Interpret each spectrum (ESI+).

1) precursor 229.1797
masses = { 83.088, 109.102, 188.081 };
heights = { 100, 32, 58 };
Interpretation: Ion formula probably C13H25O3+. Much of the strong signal is not assigned to this ion. Elutes at 24.0 min.

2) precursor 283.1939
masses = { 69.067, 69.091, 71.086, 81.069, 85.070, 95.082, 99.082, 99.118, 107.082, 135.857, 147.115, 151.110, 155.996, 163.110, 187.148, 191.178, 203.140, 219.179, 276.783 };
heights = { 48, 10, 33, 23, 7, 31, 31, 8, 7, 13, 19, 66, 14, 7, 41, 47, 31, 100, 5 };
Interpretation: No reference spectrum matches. Formula: undetermined. Precursor loses CH2O2 + H2O to 219.179. Small ions: 99.118 C7H15+, 71.086 C5H11+. Elutes at 24.1 min.

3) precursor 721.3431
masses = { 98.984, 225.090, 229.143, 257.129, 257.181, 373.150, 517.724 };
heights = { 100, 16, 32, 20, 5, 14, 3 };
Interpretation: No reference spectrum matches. Ranked ion formulas (unconfirmed): C41H55O7P2+ (score 0.08, explains 94%). Elutes at 24.3 min.

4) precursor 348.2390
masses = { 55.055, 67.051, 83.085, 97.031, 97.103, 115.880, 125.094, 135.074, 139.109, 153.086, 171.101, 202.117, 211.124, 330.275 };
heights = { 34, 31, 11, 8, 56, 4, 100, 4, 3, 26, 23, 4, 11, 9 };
annotation = ["C4H7+", "", "C6H11+", "", "", "", "C8H13O+", "", "", "", "C9H15O3+", "", "", ""]
Interpretation: Ion formula probably C17H34NO6+. Confidence 0.60. Elutes at 24.3 min.

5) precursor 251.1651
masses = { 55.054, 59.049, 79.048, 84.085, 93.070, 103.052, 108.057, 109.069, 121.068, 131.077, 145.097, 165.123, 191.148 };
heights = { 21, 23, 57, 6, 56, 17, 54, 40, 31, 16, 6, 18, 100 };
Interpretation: Ion formula probably C15H23O3+. Much of the strong signal is not assigned to this ion. Elutes at 24.4 min.

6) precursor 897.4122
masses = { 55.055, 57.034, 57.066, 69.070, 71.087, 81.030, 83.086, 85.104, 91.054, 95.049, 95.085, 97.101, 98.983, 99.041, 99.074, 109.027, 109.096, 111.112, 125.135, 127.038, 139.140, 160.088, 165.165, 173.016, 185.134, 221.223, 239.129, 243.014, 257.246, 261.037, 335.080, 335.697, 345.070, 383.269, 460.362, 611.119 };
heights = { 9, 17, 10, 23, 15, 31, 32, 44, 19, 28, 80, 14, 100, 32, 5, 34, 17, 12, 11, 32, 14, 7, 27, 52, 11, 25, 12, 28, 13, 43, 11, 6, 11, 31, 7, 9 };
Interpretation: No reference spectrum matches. Formula: undetermined. Small ions: 165.165 C12H21+, 97.101 C7H13+, 83.086 C6H11+, 71.087 C5H11+, 69.070 C5H9+, 57.034 C3H5O+, 55.055 C4H7+. Elutes at 24.4 min.

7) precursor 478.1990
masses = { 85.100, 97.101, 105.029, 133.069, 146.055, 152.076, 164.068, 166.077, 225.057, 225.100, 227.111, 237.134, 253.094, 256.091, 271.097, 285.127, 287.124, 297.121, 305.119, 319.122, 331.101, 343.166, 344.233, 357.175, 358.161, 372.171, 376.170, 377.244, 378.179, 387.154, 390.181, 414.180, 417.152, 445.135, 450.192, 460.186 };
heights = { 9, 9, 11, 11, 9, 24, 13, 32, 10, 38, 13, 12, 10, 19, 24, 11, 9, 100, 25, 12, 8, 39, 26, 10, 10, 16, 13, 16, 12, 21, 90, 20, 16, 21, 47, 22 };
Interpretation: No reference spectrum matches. Ranked ion formulas (unconfirmed): C23H32N3O6S+ (score 0.13, explains 87%). Precursor loses H2O to 460.186, CH2O2 + H2O to 414.180. Small ions: 97.101 C7H13+, 85.100 C6H13+. Elutes at 24.5 min.

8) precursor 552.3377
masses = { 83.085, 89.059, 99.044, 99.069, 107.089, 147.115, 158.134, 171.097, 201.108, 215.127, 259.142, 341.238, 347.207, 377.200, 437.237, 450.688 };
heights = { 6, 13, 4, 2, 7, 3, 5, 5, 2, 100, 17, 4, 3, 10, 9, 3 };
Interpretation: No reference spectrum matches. Formula: undetermined. Small ions: 89.059 C4H9O2+, 83.085 C6H11+. Elutes at 24.5 min.

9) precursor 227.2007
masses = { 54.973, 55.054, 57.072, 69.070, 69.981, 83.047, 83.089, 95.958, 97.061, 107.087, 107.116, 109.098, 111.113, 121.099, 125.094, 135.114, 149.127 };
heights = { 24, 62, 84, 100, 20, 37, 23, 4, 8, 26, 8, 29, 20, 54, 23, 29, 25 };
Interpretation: C14H27O2+; most likely C14H26O2 as [M+H]+. No structure assigned. Much of the strong signal is not assigned to this ion. Elutes at 24.6 min.

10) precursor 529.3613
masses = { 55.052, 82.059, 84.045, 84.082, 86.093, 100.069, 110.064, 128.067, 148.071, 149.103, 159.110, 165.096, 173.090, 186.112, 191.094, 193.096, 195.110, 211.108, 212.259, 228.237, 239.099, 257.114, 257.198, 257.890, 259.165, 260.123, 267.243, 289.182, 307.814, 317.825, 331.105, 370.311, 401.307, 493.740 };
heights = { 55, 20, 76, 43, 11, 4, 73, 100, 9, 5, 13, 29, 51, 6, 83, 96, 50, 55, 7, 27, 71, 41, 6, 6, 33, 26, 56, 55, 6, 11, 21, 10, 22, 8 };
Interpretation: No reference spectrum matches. Formula: undetermined. Small ions: 84.082 C5H10N+, 84.045 C4H6NO+, 55.052 C4H7+. Possible markers: 84.082 (lysine or pipecolate immonium), 84.045 (glutamate or glutamine fragment). Elutes at 24.7 min.

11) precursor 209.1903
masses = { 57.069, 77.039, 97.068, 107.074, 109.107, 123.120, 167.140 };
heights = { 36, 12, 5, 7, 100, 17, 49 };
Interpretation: Ion formula C14H25O+; adduct and structure open. This scan alone may not settle the call. Much of the strong signal is not assigned to this ion. Elutes at 24.7 min.

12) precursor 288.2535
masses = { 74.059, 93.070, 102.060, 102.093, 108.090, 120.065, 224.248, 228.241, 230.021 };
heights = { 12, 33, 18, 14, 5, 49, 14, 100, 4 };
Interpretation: Ion formula probably C16H34NO3+. Much of the strong signal is not assigned to this ion. Elutes at 24.7 min.

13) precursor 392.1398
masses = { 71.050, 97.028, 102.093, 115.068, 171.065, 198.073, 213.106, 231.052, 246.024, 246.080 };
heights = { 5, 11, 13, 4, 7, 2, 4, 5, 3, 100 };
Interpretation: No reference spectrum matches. Ranked ion formulas (unconfirmed): C15H27N3O5PS+ (score 0.08, explains 96%). Precursor loses C6H10O4 to 246.080. Small ions: 102.093 C5H12NO+. Elutes at 24.7 min.

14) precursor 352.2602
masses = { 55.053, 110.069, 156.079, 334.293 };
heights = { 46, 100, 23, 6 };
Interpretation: C19H34N3O3+; most likely C19H33N3O3 as [M+H]+. No structure assigned. Elutes at 24.8 min.

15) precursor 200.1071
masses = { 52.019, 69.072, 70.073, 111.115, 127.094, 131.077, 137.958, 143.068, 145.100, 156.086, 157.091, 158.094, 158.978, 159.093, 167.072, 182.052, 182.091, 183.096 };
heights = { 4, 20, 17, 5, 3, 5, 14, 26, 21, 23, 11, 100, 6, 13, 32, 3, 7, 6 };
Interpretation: Ion formula probably C13H14NO+. This ion alone may not settle the call. Much of the strong signal is not assigned to this ion. Elutes at 24.8 min.

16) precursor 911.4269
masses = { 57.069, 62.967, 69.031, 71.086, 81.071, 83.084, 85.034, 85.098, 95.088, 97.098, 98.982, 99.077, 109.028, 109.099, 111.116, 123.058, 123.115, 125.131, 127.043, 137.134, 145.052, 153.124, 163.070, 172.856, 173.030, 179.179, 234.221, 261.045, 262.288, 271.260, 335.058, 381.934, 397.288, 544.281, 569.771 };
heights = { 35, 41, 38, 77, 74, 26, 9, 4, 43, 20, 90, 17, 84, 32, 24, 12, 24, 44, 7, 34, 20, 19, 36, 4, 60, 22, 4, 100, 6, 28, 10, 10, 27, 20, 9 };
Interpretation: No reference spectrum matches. Formula: undetermined. Small ions: 137.134 C10H17+, 125.131 C9H17+, 111.116 C8H15+, 83.084 C6H11+, 81.071 C6H9+, 71.086 C5H11+, 57.069 C4H9+. Elutes at 24.9 min.

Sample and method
Organism: Streptomyces sp.
Mass spectrometer: 6530A Q-TOF LC/MS
Study design: Extracts of environmental Streptomyces and Nocardia actinobacterial isolates from Mexico were profiled by LC-MS/MS for natural products discovery. The design is a survey of isolates without treatment groups.
Strain: KL111A
Latitude and longitude as deposited: 18.06 N, 89.48 W
Project: Mexican Actinobacterial Isolates
Accession: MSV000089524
